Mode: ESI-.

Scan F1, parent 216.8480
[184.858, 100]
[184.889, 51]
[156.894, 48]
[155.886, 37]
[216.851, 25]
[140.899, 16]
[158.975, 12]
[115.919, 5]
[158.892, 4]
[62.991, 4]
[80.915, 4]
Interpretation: Reads as inorganic or metal-containing ion. Confidence 0.80. The spectrum may be mixed. It comes off at 31.1 min. CE 21.5.

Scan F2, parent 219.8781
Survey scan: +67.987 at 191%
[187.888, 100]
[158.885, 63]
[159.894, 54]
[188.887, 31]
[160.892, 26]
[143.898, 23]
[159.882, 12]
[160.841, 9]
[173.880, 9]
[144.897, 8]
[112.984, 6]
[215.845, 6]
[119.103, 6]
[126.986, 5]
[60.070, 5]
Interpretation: Reads as inorganic or metal-containing ion. Confidence 0.80. It comes off at 31.1 min. CE 21.5.

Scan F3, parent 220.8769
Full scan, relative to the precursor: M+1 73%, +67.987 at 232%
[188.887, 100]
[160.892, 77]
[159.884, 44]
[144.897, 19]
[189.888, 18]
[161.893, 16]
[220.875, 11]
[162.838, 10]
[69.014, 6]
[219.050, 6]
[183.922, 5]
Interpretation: Reads as inorganic or metal-containing ion. Confidence 0.80. It comes off at 31.1 min. CE 21.5.

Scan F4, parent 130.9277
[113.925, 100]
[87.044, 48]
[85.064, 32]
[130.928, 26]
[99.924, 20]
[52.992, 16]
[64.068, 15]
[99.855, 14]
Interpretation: Reads as inorganic or metal-containing ion. Confidence 0.80. The spectrum may be mixed. It comes off at 31.1 min. CE 21.5.

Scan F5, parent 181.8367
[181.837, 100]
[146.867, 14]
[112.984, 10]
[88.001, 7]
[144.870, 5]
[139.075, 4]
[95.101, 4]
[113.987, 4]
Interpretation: Reads as inorganic or metal-containing ion. Confidence 0.80. It comes off at 31.1 min. CE 21.5.

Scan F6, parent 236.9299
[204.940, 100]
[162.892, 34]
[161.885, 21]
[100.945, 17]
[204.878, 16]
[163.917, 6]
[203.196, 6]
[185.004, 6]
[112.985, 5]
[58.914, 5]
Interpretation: Reads as inorganic or metal-containing ion. Confidence 0.80. It comes off at 31.1 min. CE 21.5.

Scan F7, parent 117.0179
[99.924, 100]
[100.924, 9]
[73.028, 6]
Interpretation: Reads as inorganic or metal-containing ion. This scan alone may not settle the call. Confidence 0.78. The spectrum may be mixed. It comes off at 31.1 min. CE 21.5.

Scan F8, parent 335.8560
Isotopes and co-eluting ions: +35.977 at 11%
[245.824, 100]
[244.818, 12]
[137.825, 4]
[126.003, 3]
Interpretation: Reads as inorganic or metal-containing ion. This scan alone may not settle the call. Confidence 0.78. It comes off at 31.1 min. CE 21.5.

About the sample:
Species: Solanum lycopersicum
MS platform: Thermo Q Exactive Plus Orbitrap
Preparation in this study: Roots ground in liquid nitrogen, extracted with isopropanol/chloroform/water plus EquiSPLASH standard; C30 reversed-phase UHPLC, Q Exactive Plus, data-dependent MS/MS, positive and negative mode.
Material: roots
Strain: Moneymaker
Treatment: hypoxia (48 h waterlogging)
Method: C30 reversed phase, negative mode
Extract: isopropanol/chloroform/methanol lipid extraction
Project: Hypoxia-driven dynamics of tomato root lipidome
